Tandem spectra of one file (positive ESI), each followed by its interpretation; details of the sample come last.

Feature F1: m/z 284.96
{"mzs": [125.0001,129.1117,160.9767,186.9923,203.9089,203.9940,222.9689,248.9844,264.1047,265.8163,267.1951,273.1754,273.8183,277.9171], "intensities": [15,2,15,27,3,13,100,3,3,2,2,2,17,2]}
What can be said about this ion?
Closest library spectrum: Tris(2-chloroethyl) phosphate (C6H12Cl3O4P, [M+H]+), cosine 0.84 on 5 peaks; too weak to name it. RT = 27.2 min

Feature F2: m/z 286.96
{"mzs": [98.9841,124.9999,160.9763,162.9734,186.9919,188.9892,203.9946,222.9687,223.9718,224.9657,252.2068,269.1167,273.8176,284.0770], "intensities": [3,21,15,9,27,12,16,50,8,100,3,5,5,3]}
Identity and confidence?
Likely inorganic or metal-containing ion. RT = 22.2 min

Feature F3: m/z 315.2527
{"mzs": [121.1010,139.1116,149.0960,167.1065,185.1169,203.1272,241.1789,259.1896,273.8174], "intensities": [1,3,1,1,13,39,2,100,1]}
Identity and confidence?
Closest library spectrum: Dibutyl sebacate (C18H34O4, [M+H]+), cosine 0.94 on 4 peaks; too weak to name it. RT = 30.1 min

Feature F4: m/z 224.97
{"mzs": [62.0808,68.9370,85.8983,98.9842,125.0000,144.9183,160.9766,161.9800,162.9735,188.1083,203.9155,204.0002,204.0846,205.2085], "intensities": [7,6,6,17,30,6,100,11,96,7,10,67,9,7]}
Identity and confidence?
Likely inorganic or metal-containing ion. RT = 21.4 min

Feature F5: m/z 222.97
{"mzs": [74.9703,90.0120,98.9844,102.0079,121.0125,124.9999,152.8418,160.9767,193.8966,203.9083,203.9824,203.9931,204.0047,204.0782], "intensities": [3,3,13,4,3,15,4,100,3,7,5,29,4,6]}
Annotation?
Reads as calcium adduct ion (CaC8H6NO2Cl+). RT = 27.3 min

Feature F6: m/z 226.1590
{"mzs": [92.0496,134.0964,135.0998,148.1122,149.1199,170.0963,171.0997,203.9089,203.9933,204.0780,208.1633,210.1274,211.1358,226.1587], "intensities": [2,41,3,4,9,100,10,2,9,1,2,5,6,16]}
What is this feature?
Fragments with one fitting formula: 170.0963 C12H12N+, 134.0964 C9H12N+. RT = 26.1 min

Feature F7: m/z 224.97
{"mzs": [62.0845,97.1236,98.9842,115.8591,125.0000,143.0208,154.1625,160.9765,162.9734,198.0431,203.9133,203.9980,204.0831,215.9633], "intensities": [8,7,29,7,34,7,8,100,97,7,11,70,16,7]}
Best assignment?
Likely inorganic or metal-containing ion. RT = 23.4 min

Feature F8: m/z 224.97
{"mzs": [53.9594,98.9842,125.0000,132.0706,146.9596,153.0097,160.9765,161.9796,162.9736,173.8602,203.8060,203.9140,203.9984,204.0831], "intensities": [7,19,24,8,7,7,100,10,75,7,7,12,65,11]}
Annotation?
Likely inorganic or metal-containing ion. RT = 23.0 min

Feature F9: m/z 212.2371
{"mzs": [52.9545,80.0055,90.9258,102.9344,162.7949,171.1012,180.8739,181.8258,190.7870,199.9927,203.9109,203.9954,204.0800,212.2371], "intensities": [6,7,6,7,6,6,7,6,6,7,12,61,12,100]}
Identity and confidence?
Unknown. RT = 22.0 min

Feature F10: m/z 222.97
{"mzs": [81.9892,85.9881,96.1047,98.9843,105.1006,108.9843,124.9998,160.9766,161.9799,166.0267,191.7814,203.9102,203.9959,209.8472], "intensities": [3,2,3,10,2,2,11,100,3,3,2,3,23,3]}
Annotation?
Reads as calcium adduct ion (CaC8H6NO2Cl+). RT = 25.3 min

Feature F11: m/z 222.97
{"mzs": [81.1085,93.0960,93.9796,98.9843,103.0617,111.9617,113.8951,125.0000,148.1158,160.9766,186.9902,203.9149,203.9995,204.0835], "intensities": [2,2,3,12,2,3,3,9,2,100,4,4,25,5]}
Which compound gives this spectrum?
Reads as calcium adduct ion (CaC8H6NO2Cl+). RT = 24.5 min

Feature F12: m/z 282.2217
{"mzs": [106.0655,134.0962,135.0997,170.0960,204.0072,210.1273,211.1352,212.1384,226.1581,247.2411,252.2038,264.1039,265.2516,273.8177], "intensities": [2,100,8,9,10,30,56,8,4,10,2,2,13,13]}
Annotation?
Fragments with one fitting formula: 170.0960 C12H12N+, 134.0962 C9H12N+. RT = 31.0 min

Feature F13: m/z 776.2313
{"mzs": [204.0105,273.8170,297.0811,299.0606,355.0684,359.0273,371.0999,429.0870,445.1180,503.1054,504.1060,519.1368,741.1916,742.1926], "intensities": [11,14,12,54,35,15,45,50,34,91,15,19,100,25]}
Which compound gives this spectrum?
Likely siloxane background ion. RT = 33.3 min

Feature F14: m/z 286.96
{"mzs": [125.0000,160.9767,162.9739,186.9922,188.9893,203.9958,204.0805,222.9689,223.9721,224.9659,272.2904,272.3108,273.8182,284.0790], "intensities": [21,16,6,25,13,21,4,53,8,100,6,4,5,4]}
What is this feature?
Likely inorganic or metal-containing ion. RT = 27.1 min

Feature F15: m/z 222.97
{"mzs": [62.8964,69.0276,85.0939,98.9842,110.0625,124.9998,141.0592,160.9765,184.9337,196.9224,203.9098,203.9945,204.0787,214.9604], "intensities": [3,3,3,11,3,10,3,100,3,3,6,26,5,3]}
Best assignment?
Reads as calcium adduct ion (CaC8H6NO2Cl+). RT = 26.0 min

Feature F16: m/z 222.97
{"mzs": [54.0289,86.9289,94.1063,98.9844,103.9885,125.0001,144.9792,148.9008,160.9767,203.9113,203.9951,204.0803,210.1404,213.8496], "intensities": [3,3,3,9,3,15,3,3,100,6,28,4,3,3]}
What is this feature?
Reads as calcium adduct ion (CaC8H6NO2Cl+). RT = 26.8 min

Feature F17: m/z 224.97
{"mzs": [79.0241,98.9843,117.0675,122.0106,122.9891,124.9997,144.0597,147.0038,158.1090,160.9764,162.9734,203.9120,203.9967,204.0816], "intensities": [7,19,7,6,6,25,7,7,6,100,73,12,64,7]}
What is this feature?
Likely inorganic or metal-containing ion. RT = 21.7 min

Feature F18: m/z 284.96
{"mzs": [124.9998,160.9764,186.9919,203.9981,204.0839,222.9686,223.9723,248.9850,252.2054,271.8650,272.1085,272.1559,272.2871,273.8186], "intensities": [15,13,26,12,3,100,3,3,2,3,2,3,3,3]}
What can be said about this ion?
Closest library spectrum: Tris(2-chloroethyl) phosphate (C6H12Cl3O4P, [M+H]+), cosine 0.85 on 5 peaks; too weak to name it. RT = 26.0 min

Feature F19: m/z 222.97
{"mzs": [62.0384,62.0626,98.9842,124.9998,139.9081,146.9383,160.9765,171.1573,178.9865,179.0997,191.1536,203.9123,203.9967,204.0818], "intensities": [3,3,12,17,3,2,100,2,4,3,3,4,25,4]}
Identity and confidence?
Reads as calcium adduct ion (CaC8H6NO2Cl+). RT = 23.3 min

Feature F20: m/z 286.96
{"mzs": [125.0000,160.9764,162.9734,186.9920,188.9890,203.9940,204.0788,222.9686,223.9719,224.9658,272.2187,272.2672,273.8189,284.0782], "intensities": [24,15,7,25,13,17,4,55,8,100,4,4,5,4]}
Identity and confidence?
Likely inorganic or metal-containing ion. RT = 23.8 min

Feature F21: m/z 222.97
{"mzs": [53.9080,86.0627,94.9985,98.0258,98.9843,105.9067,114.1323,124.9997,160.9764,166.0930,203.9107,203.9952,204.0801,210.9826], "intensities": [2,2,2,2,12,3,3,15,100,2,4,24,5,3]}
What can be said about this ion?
Reads as calcium adduct ion (CaC8H6NO2Cl+). RT = 24.1 min

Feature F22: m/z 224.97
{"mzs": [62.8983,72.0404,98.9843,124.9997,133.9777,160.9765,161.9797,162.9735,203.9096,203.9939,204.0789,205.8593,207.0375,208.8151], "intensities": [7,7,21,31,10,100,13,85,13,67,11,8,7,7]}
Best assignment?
Likely inorganic or metal-containing ion. RT = 24.0 min

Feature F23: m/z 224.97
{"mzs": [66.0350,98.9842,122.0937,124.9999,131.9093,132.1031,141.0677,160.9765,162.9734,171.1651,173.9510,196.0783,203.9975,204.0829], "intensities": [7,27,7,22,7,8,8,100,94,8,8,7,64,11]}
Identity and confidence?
Likely inorganic or metal-containing ion. RT = 22.3 min

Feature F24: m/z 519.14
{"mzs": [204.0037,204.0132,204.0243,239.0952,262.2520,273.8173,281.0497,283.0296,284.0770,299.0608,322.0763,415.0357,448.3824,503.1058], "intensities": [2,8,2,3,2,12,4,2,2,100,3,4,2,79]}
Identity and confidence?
Likely siloxane background ion. RT = 32.8 min

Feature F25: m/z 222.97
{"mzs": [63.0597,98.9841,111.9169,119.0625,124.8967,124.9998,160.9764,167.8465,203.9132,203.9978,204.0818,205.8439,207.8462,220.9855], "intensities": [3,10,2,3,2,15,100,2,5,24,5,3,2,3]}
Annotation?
Reads as calcium adduct ion (CaC8H6NO2Cl+). RT = 22.6 min

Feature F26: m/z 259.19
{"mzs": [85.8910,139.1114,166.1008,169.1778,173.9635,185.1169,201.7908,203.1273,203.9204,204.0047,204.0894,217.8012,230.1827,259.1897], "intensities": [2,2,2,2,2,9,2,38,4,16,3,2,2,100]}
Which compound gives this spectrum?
Fragments with one fitting formula: 139.1114 C9H15O+. RT = 30.6 min

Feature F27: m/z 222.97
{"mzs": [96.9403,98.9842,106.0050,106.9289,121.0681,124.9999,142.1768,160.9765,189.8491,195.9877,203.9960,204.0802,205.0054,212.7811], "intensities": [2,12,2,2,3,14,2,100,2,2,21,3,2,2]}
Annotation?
Reads as calcium adduct ion (CaC8H6NO2Cl+). RT = 22.0 min

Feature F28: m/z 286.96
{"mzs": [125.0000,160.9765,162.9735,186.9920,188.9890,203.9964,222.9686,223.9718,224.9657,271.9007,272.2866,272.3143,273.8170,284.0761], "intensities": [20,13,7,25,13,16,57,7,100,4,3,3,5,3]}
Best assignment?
Likely inorganic or metal-containing ion. RT = 23.4 min

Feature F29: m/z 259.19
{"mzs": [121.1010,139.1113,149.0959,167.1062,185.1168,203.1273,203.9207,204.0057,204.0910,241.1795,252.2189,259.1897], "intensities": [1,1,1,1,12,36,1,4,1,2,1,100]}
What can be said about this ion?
Unassigned. RT = 30.2 min

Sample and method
Organism listed for the study: Bacteria
MS platform: LTQ Orbitrap
Medium: ISP-2 broth with sea salt
Strain: isolate KP134
Material: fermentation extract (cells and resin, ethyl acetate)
Method: LTQ Orbitrap positive mode
Project: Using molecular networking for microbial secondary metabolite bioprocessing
Tags: Actinomycetes, Bacillus
Repository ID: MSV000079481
